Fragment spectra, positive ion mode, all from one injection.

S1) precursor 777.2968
- 86.097 | 0.03
- 241.133 | 0.21 <C15H17N2O+>
- 243.113 | 0.09 <C14H15N2O2+>
- 255.114 | 0.03
- 285.122 | 0.13
- 299.138 | 1.00 <C17H19N2O3+>
- 300.143 | 0.13
- 301.154 | 0.06
- 303.133 | 0.15
- 457.158 | 0.02
- 475.170 | 0.43 <C23H27N2O9+>
- 476.175 | 0.04
Result: C39H45N4O13+; most likely C39H44N4O13 as [M+H]+. No structure assigned. RT = 4.4 min

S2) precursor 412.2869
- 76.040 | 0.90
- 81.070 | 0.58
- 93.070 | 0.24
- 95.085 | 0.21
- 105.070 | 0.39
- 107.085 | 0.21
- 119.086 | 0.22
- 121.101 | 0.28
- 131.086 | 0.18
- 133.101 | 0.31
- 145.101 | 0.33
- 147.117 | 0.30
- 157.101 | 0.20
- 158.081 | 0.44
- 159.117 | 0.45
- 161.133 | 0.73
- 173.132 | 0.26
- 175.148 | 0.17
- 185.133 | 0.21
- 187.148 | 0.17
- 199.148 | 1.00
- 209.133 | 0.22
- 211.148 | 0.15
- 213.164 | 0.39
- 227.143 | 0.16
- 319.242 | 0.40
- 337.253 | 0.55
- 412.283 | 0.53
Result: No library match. Ranked ion formulas (unconfirmed): C23H42NO3S+ 0.39. By mass alone: 173.132 C13H17+, 161.133 C12H17+, 159.117 C12H15+, 158.081 C7H12NO3+, 157.101 C12H13+, 147.117 C11H15+, 145.101 C11H13+, 133.101 C10H13+, 131.086 C10H11+, 121.101 C9H13+, 119.086 C9H11+, 107.085 C8H11+, 105.070 C8H9+, 95.085 C7H11+, 93.070 C7H9+, 81.070 C6H9+, 76.040 C2H6NO2+. RT = 4.2 min

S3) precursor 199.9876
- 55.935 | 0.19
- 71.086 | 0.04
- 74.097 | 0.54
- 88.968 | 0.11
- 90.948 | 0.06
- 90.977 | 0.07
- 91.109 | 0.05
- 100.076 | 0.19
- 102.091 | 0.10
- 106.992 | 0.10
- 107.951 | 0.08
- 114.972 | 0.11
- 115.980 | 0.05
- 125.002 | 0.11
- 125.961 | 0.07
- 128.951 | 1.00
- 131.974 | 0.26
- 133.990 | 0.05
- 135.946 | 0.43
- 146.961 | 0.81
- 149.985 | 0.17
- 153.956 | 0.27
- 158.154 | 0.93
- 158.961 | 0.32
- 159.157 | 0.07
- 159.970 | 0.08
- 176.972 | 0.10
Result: Reads as inorganic or metal-containing ion. RT = 4.8 min

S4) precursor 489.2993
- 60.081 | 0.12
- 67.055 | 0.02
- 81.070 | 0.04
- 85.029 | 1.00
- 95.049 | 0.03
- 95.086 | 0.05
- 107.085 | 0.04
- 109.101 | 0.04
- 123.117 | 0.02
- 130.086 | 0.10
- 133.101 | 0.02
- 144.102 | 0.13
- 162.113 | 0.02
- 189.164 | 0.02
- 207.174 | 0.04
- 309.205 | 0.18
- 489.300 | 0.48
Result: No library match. Ranked ion formulas (unconfirmed): C24H45N2O6S+ 0.28. By mass alone: 144.102 C7H14NO2+, 130.086 C6H12NO2+, 85.029 C4H5O2+, 60.081 C3H10N+. Often a marker: 85.029 (the acylcarnitine marker); isomers are possible. RT = 4.3 min

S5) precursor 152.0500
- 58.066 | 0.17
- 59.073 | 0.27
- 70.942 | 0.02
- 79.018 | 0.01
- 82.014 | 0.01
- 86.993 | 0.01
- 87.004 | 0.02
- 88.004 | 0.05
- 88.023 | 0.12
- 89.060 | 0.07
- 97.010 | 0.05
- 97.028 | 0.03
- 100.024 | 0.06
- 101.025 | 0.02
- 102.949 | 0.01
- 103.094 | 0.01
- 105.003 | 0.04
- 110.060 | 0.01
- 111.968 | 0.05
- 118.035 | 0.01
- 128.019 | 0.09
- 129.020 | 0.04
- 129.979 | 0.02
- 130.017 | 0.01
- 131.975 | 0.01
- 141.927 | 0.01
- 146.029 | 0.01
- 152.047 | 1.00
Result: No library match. No confident formula. By mass alone: 89.060 C4H9O2+, 58.066 C3H8N+. Often a marker: 89.060 (polyethylene glycol unit); isomers are possible. RT = 4.3 min

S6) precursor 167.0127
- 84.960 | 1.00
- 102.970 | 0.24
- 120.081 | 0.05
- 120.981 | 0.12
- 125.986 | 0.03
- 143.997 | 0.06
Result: Reads as inorganic or metal-containing ion. RT = 4.5 min

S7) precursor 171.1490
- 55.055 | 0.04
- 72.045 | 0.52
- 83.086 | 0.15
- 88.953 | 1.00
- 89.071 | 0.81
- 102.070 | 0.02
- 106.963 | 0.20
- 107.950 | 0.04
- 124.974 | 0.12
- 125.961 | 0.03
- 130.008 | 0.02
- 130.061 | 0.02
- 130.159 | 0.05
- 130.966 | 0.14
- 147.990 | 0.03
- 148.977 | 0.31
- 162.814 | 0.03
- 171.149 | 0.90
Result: C9H19N2O+; most likely C9H18N2O as [M+H]+. No structure assigned. RT = 4.7 min

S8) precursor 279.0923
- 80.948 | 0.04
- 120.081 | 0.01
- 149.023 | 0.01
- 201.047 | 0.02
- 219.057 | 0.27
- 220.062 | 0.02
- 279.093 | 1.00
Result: Best ion formula, uncertain: C18H16OP+. RT = 4.8 min

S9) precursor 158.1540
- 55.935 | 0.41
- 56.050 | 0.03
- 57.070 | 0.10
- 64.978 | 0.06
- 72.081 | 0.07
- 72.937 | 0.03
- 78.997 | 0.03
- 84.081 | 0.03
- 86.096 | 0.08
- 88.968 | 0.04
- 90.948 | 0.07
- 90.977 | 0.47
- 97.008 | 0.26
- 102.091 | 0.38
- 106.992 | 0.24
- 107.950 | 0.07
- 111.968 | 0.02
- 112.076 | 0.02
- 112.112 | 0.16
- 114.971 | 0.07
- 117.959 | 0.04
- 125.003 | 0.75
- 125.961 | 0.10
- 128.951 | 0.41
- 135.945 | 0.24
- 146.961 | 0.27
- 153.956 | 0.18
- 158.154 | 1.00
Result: C9H20NO+; most likely C9H19NO as [M+H]+. No structure assigned. Much of the strong signal is not assigned to this ion. RT = 4.3 min

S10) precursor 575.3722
- 81.070 | 0.04 <C6H9+>
- 89.060 | 0.08
- 95.085 | 0.05 <C7H11+>
- 97.101 | 0.05 <C7H13+>
- 107.085 | 0.05 <C8H11+>
- 109.101 | 0.04 <C8H13+>
- 119.086 | 0.04 <C9H11+>
- 126.022 | 0.29 <C2H8NO3S+>
- 131.085 | 0.03
- 133.086 | 0.05
- 145.101 | 0.17 <C11H13+>
- 147.117 | 0.05 <C11H15+>
- 159.117 | 0.15 <C12H15+>
- 161.132 | 0.03
- 173.132 | 0.04 <C13H17+>
- 199.148 | 0.06 <C15H19+>
- 201.163 | 0.04 <C15H21+>
- 213.165 | 0.10 <C16H21+>
- 227.180 | 0.11 <C17H23+>
- 241.194 | 0.09 <C18H25+>
- 250.110 | 0.08 <C10H20NO4S+>
- 253.195 | 0.12 <C19H25+>
- 255.209 | 0.04
- 281.227 | 0.03
- 379.299 | 0.27
- 504.314 | 1.00 <C29H46NO4S+ (loss of H9NO3)>
- 505.318 | 0.20
- 522.324 | 0.21 <C29H48NO5S+ (loss of 2 H2O + NH3)>
Result: [M+NH4]+ of C29H51NO7S; a weak lead is CC(CCCC(C)C1CCC2C3C(O)CC4CC(O)CCC4(C)C3CC(O)C12C)C(=O)NCCS(=O)(=O)O or something close to it. Class: Steroids and steroid derivatives. RT = 4.7 min.
Ranked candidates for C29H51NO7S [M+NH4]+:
CC(CCCC(C)C1CCC2C3C(O)CC4CC(O)CCC4(C)C3CC(O)C12C)C(=O)NCCS(=O)(=O)O 0.22
CC(CCCC(C)C1CCC2C3C(O)CC4CC(O)CC(O)C4(C)C3CCC12C)C(=O)NCCS(=O)(=O)O 0.04
something else 0.74

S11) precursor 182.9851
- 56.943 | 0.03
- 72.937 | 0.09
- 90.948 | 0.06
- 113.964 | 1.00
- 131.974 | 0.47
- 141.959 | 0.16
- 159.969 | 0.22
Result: Reads as inorganic or metal-containing ion. RT = 4.4 min

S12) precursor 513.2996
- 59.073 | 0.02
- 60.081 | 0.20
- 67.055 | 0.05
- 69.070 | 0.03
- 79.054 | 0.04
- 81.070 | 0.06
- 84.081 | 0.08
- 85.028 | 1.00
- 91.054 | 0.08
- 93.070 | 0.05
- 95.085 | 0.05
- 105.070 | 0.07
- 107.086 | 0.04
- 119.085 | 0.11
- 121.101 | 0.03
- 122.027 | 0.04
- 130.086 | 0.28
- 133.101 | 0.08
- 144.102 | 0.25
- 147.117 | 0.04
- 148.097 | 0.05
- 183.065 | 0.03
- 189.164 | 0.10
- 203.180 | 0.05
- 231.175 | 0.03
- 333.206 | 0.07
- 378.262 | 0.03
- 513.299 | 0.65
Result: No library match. Ranked ion formulas (unconfirmed): C26H45N2O6S+ 0.23. By mass alone: 148.097 C6H14NO3+, 144.102 C7H14NO2+, 133.101 C10H13+, 130.086 C6H12NO2+, 119.085 C9H11+, 105.070 C8H9+, 95.085 C7H11+, 93.070 C7H9+, 91.054 C7H7+, 85.028 C4H5O2+, 84.081 C5H10N+, 81.070 C6H9+, 60.081 C3H10N+. Often a marker: 85.028 (the acylcarnitine marker); isomers are possible. RT = 4.3 min

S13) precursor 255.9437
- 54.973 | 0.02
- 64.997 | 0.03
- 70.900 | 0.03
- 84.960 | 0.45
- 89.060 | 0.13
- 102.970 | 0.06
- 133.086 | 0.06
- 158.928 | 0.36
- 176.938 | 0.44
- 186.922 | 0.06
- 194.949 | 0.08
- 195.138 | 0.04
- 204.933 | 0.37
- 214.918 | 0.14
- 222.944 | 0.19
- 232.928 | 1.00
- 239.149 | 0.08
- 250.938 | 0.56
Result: Reads as inorganic or metal-containing ion. RT = 4.7 min

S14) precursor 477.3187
- 73.029 | 0.10 <C3H5O2+>
- 86.097 | 0.07
- 172.076 | 0.08
- 204.049 | 0.06
- 219.169 | 0.06
- 269.066 | 0.08
- 285.196 | 0.25
- 345.218 | 0.72
- 380.280 | 0.07
- 422.159 | 0.06
- 477.319 | 1.00 <precursor>
Result: Best ion formula, uncertain: C26H46NaO6+. Another ion of the same compound would help confirm this. RT = 4.2 min

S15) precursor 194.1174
- 58.066 | 0.19 <C3H8N+ (loss of C8H8O2)>
- 89.060 | 0.02
- 107.049 | 0.03 <C7H7O+ (loss of C4H9NO)>
- 135.044 | 0.54 <C8H7O2+ (loss of C3H9N)>
- 136.048 | 0.02
- 194.118 | 1.00 <precursor>
Result: Tentatively (4-carboxyphenyl)methyl-trimethylazanium, C[N+](C)(C)Cc1ccc(C(=O)O)cc1 (C11H16NO2, [M]+). RT = 4.3 min.
Ranked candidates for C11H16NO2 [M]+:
(4-carboxyphenyl)methyl-trimethylazanium, C[N+](C)(C)Cc1ccc(C(=O)O)cc1 0.58
(3-carboxyphenyl)methyl-trimethylazanium, C[N+](C)(C)Cc1cccc(C(=O)O)c1 0.06
something else 0.36

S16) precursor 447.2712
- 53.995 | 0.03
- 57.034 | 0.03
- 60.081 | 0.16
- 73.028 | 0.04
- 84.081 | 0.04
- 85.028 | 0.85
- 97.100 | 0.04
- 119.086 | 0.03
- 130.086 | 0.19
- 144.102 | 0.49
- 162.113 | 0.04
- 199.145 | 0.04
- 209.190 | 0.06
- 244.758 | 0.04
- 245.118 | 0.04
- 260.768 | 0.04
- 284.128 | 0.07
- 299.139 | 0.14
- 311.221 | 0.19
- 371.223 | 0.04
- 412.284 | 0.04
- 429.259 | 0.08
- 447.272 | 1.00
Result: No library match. No confident formula. By mass alone: 144.102 C7H14NO2+, 130.086 C6H12NO2+, 85.028 C4H5O2+, 73.028 C3H5O2+, 60.081 C3H10N+. Often a marker: 85.028 (the acylcarnitine marker); isomers are possible. RT = 4.6 min

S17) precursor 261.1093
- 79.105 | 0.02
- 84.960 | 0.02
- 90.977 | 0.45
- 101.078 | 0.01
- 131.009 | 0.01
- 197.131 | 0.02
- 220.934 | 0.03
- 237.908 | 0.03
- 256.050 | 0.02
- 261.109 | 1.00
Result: Reads as inorganic or metal-containing ion. RT = 4.3 min

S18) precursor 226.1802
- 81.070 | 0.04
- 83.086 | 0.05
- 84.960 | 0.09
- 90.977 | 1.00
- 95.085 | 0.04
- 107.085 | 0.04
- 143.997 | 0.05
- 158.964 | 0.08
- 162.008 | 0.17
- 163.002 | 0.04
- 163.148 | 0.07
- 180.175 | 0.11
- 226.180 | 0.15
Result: Best ion formula, uncertain: C13H24NO2+. A better scan would help confirm this. Much of the strong signal is not assigned to this ion. RT = 4.4 min

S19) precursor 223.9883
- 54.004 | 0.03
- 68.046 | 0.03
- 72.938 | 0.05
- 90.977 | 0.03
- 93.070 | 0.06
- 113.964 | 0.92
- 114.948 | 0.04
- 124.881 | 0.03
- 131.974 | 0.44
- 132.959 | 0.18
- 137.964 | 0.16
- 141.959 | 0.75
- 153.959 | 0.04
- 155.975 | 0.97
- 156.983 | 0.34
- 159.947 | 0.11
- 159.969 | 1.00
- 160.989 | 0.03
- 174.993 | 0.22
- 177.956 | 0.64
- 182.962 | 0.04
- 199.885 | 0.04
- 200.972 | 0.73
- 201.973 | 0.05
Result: Reads as inorganic or metal-containing ion. RT = 4.7 min

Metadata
Organism: Homo sapiens
Acquired on: Q Exactive
Preparation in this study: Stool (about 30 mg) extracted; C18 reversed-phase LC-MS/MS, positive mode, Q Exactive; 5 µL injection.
Clinical group: inflammatory bowel disease
Material: feces
Method: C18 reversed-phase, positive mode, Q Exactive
Dataset: SEED - Hyperbaric
